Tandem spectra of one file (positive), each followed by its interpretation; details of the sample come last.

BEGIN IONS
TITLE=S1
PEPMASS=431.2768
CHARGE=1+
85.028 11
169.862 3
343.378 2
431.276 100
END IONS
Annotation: Best ion formula, uncertain: C24H40NaO5+. Retention 4.9 min.

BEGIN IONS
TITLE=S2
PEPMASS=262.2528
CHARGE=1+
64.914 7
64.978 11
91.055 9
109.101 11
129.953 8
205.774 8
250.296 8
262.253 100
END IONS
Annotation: Best ion formula, uncertain: C18H32N+. Retention 5.2 min.

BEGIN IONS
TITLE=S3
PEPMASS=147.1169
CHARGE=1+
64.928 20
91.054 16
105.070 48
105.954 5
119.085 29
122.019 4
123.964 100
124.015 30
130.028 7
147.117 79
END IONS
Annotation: Best ion formula, uncertain: C11H15+. Retention 5.4 min.

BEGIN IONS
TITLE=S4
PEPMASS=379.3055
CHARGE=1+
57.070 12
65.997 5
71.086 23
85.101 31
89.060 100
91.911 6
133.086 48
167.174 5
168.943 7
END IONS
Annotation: Tentatively 2-[2-[2-[2-(2-decoxyethoxy)ethoxy]ethoxy]ethoxy]ethanol, CCCCCCCCCCOCCOCCOCCOCCOCCO or a related isomer (C20H42O6, [M+H]+). Class: Organooxygen compounds. Retention 6.3 min.
Ranked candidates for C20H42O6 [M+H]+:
- 0.61 2-[2-[2-[2-(2-decoxyethoxy)ethoxy]ethoxy]ethoxy]ethanol, CCCCCCCCCCOCCOCCOCCOCCOCCO
- 0.03 CCCCCCC(C)CCOCCOCCOCCOCCOCCO
- 0.36 none of these

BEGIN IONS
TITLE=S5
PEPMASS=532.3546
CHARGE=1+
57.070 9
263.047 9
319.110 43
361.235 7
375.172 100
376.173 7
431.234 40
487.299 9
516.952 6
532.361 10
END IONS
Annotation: Formula candidates: C31H51NO4P+, score 0.39. Small ions: 57.070 C4H9+. Retention 7.6 min.

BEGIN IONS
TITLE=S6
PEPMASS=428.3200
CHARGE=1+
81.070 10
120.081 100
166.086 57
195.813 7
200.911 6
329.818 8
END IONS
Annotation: Formula candidates: C24H46NO3S+, score 0.45. Small ions: 120.081 C8H10N+, 81.070 C6H9+. Retention 7.9 min.

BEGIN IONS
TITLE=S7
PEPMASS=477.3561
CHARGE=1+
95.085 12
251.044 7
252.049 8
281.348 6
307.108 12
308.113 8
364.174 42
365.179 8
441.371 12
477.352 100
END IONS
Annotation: Small ions: 95.085 C7H11+. Retention 7.9 min.

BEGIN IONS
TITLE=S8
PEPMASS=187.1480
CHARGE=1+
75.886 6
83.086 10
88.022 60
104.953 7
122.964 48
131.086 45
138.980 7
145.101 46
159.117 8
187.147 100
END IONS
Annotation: Ion formula C14H19+; adduct and structure open. Retention 8.3 min.

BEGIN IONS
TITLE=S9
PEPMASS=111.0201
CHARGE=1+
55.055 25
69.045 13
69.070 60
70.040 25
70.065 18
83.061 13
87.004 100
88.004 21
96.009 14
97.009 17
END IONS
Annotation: No annotation. Retention 8.4 min.

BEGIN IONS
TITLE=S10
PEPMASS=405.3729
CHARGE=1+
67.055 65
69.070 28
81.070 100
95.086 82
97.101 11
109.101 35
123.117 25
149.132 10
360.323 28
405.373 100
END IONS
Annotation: Ion C27H49O2+, likely [M+H]+ of C27H48O2; structure open. Class: Fatty Acyls. Retention 8.4 min.

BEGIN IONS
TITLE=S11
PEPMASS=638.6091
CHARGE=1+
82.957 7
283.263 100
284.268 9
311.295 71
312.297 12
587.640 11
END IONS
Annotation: Best ion formula, uncertain: C40H80NO4+. Retention 8.6 min.

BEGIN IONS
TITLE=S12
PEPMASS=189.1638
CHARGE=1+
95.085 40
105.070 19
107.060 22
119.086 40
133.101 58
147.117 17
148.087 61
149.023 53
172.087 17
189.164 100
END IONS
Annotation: Ion formula C14H21+; adduct and structure open. Retention 9.2 min.

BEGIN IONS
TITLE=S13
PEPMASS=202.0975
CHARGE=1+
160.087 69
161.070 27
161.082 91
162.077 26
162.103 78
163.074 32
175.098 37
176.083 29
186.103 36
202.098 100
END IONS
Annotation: Neutral losses: C2H2O to 160.087. Small ions: 162.103 C9H12N3+, 161.082 C8H9N4+, 160.087 C9H10N3+. Retention 11.7 min.

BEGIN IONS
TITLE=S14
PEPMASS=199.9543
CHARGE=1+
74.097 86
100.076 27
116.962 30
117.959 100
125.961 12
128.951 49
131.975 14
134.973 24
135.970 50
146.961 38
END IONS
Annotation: Likely inorganic or metal-containing ion. Retention 12.0 min.

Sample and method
Organism: Homo sapiens
Mass spectrometer: Q Exactive
Extract: methanol-water (4:1)
Clinical group: sleep deprivation
Method: C18 positive mode Q Exactive
Material: blood plasma
Sampling clock time: 17:20
Time: Visit2
Project: ONR Primary - Human-Plasma
Repository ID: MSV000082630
